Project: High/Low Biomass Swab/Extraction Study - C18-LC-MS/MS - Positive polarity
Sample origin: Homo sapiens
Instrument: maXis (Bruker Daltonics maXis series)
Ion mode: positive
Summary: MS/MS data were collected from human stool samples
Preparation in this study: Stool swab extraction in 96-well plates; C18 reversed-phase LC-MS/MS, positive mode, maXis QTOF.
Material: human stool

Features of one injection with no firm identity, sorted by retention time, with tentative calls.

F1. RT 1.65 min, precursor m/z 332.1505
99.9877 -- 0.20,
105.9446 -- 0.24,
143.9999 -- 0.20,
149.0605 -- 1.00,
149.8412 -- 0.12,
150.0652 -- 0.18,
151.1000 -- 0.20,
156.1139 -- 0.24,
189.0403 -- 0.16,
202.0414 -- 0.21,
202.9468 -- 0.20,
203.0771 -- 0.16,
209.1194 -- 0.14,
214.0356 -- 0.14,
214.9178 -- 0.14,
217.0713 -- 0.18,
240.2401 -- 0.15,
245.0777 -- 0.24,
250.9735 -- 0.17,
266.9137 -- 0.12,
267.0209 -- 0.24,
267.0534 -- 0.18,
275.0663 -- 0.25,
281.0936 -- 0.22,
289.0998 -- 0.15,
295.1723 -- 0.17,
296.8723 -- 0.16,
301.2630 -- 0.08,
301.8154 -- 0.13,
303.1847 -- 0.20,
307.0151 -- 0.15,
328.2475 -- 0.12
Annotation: Best ion formula, uncertain: C18H22NO5+. Much of the strong signal is not assigned to this ion.

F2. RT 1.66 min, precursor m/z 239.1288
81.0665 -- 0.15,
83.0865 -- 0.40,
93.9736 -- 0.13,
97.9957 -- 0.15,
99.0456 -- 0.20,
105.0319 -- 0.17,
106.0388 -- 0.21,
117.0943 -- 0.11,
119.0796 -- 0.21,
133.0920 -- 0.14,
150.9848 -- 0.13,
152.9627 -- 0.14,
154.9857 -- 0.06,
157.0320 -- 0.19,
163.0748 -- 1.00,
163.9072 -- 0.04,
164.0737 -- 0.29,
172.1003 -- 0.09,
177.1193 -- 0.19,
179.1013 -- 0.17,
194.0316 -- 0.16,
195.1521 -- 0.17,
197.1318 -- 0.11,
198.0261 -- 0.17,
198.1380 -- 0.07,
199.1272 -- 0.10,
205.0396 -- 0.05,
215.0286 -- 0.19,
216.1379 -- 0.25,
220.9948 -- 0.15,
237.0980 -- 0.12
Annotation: Best ion formula, uncertain: C13H19O4+. A better scan would help confirm this. Much of the strong signal is not assigned to this ion.

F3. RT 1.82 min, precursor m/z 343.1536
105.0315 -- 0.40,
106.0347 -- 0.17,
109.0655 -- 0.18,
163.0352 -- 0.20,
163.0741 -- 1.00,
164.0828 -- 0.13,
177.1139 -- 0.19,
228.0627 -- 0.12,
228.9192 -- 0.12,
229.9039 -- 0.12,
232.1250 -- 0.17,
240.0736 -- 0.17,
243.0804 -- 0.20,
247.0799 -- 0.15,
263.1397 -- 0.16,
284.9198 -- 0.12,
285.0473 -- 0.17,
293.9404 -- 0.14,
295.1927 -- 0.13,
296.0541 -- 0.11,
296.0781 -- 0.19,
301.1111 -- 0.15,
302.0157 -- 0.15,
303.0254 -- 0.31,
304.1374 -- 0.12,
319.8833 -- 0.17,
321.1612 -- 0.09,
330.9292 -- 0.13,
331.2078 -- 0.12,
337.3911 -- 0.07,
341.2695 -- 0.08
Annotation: [M+H]+ of C20H22O5; a weak lead is Di(propylene glycol) dibenzoate, CC(COCC(C)OC(=O)c1ccccc1)OC(=O)c1ccccc1 or something close to it. Much of the strong signal is not assigned to this ion.

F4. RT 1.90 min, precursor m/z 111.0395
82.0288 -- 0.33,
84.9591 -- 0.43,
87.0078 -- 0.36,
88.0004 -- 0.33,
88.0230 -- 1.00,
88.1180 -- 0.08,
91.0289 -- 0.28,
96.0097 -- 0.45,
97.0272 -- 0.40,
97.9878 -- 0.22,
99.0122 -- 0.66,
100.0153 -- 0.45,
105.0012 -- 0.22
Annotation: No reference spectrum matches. No confident formula.

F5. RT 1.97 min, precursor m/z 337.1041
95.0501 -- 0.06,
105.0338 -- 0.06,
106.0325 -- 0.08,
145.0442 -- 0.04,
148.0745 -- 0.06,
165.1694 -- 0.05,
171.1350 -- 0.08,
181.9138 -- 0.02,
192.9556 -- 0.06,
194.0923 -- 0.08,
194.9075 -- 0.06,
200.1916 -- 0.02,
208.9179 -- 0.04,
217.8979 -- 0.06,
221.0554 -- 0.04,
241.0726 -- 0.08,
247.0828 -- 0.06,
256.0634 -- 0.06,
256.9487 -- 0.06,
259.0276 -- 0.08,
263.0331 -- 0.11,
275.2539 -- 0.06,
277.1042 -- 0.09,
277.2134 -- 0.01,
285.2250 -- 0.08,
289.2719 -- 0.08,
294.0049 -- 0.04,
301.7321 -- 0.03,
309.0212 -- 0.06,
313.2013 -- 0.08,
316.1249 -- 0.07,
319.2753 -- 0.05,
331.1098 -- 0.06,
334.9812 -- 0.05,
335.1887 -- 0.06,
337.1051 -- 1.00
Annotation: Best ion formula, uncertain: C18H18NaO5+. Another ion of the same compound would help confirm this.

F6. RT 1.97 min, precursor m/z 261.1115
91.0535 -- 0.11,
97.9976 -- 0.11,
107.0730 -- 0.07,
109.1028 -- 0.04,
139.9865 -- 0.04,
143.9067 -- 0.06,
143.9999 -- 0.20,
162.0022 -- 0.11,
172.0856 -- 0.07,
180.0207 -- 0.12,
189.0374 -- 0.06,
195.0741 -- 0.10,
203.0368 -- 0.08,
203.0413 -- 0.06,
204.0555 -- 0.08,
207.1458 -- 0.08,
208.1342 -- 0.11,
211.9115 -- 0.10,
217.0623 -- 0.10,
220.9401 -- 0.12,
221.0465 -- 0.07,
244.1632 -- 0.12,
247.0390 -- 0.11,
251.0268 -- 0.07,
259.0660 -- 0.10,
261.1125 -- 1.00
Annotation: Best ion formula, uncertain: C13H18NaO4+. Another ion of the same compound would help confirm this.

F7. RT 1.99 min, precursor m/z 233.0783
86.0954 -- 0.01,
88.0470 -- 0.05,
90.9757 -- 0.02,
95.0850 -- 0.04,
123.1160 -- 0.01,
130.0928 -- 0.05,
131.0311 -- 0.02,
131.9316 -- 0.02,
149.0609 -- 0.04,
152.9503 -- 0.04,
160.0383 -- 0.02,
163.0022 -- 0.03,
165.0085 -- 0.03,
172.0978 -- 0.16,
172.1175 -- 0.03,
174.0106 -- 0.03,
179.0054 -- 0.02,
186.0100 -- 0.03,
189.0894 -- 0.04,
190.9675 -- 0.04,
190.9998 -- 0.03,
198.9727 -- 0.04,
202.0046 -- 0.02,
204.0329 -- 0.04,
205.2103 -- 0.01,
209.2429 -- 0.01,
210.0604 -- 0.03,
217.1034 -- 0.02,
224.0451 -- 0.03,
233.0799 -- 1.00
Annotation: Best ion formula, uncertain: C11H14NaO4+. Another ion of the same compound would help confirm this.

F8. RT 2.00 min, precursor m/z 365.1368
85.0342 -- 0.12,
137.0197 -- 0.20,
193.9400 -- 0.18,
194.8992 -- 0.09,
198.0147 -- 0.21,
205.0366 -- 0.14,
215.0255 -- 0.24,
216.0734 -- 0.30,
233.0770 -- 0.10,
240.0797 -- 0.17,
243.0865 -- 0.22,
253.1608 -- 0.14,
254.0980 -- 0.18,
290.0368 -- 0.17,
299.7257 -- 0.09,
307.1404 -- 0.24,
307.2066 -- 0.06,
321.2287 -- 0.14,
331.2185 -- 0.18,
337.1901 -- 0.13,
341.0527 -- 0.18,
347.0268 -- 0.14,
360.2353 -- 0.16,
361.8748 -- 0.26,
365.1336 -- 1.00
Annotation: Ion formula C20H22NaO5+; adduct and structure open. Another ion of the same compound would help confirm this. Much of the strong signal is not assigned to this ion.

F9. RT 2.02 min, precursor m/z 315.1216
105.0310 -- 0.10,
116.0016 -- 0.09,
118.1139 -- 0.08,
141.1299 -- 0.10,
149.0606 -- 1.00 <C9H9O2+ (piece *CCOC(=O)c1ccccc1)>,
150.0639 -- 0.23,
151.0678 -- 0.09,
167.0760 -- 0.12,
167.2045 -- 0.08,
172.0909 -- 0.06,
172.9867 -- 0.09,
178.0279 -- 0.09,
212.2504 -- 0.05,
215.1014 -- 0.08,
232.9314 -- 0.10,
237.0734 -- 0.06,
243.9646 -- 0.07,
247.0767 -- 0.06 <C17H11O2+ (CH8O3 lost)>,
251.0994 -- 0.08,
254.0981 -- 0.08,
257.0668 -- 0.06,
258.8006 -- 0.04,
269.9169 -- 0.10,
270.1031 -- 0.09,
272.0770 -- 0.04,
285.0977 -- 0.08,
286.0687 -- 0.07,
291.0367 -- 0.07,
296.1054 -- 0.08,
299.0721 -- 0.08,
299.1169 -- 0.06,
300.0494 -- 0.07,
313.0959 -- 0.08
Annotation: Likely Diethylene glycol dibenzoate, O=C(OCCOCCOC(=O)c1ccccc1)c1ccccc1 (C18H18O5, [M+H]+). A better scan would help confirm this.
Chance of each structure for C18H18O5 [M+H]+: 0.70 Diethylene glycol dibenzoate, O=C(OCCOCCOC(=O)c1ccccc1)c1ccccc1; 0.30 something else

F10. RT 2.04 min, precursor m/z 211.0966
84.9590 -- 0.06,
105.0336 -- 0.27 <C7H5O+ benzoyl>,
111.1140 -- 0.06,
121.1014 -- 0.07 <C9H13+ (C2H2O4 lost)>,
125.9858 -- 0.05,
130.0852 -- 0.06,
142.9899 -- 0.08,
143.1065 -- 0.07,
143.9970 -- 0.09,
149.0606 -- 1.00 <C9H9O2+ (piece *CCOC(=O)c1ccccc1)>,
150.0599 -- 0.10,
153.1298 -- 0.05,
164.0980 -- 0.05,
169.1071 -- 0.05,
175.0999 -- 0.06,
189.9707 -- 0.04,
192.1059 -- 0.09,
192.9970 -- 0.04,
193.1544 -- 0.06
Annotation: Likely 2-(2-Hydroxyethoxy)ethyl benzoate, O=C(OCCOCCO)c1ccccc1 (C11H14O4, [M+H]+). Likely class: Benzene and substituted derivatives. A better scan would help confirm this.
Chance of each structure for C11H14O4 [M+H]+: 0.71 2-(2-Hydroxyethoxy)ethyl benzoate, O=C(OCCOCCO)c1ccccc1; 0.29 something else

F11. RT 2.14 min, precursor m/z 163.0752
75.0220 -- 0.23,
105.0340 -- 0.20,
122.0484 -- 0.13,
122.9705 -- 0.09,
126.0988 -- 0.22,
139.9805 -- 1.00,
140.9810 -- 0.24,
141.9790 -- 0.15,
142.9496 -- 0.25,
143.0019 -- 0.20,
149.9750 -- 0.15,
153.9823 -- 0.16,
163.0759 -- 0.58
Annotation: Best ion formula, uncertain: C10H11O2+. A better scan would help confirm this. Much of the strong signal is not assigned to this ion.

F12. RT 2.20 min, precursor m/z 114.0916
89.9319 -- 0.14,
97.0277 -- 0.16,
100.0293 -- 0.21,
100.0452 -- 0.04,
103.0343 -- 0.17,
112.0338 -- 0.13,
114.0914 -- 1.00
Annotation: Best ion formula, uncertain: C6H12NO+.

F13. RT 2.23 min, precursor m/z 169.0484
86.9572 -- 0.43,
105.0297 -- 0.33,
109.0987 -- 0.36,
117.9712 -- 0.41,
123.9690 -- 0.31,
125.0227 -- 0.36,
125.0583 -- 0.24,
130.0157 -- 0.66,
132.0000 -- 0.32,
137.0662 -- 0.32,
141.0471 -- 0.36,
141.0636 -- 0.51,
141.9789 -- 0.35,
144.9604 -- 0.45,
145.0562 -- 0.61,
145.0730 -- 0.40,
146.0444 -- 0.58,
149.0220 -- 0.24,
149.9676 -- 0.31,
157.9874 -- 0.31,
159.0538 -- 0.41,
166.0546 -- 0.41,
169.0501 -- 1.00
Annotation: Best ion formula, uncertain: C8H9O4+. A better scan would help confirm this. Much of the strong signal is not assigned to this ion.

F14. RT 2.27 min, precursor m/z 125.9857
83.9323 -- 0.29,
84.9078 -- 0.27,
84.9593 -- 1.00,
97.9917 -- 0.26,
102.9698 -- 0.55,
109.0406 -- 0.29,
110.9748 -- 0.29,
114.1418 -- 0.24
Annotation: Likely inorganic or metal-containing ion.

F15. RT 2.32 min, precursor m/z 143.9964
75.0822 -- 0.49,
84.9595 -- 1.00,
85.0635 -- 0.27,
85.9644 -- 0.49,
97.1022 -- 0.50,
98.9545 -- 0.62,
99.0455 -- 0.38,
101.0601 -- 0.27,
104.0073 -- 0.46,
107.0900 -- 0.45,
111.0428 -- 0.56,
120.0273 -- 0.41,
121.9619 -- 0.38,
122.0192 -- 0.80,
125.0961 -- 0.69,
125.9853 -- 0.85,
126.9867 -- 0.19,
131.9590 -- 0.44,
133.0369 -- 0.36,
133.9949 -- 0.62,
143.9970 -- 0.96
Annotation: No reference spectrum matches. No confident formula. Losses from the precursor: H2O to 125.9853.

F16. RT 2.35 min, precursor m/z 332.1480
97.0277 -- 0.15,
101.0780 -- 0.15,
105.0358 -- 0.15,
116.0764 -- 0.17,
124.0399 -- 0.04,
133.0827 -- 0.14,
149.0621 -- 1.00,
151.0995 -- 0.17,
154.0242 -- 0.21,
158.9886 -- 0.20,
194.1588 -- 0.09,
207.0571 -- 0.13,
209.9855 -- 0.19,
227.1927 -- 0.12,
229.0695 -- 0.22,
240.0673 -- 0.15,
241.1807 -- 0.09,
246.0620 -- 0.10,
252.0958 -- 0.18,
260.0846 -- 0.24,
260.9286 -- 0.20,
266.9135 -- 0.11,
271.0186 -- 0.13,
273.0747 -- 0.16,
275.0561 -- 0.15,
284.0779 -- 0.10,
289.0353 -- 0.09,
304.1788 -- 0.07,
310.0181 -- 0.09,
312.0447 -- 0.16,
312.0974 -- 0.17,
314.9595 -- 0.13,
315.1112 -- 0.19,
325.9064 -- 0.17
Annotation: Best ion formula, uncertain: C18H22NO5+. A better scan would help confirm this. Much of the strong signal is not assigned to this ion.
